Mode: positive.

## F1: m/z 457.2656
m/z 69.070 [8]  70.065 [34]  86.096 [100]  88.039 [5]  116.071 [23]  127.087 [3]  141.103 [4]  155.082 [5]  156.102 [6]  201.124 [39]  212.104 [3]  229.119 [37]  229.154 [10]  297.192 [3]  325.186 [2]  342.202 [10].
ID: Ion formula probably C21H37N4O7+. This spectrum alone may not be enough to confirm it. Elutes at 4.2 min.

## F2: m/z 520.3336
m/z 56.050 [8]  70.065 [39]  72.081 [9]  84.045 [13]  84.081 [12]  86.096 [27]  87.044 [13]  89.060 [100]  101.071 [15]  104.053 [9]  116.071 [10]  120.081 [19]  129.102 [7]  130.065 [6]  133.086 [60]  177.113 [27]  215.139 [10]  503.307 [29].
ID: Ion formula probably C22H50NO12+. This scan alone may not settle the call. Elutes at 4.3 min.

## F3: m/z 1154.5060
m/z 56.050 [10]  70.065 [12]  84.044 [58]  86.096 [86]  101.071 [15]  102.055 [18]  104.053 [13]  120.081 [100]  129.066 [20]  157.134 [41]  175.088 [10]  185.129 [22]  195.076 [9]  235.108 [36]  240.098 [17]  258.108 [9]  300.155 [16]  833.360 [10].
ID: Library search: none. Formula: undetermined. Low-mass fragments fit 120.081 C8H10N+, 86.096 C5H12N+, 84.044 C4H6NO+. Possible markers: 120.081 (phenylalanine immonium), 86.096 (leucine or isoleucine immonium), 84.044 (glutamate or glutamine fragment). Elutes at 4.3 min.

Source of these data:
Organism or sample type: Homo sapiens
Instrument: Q Exactive
This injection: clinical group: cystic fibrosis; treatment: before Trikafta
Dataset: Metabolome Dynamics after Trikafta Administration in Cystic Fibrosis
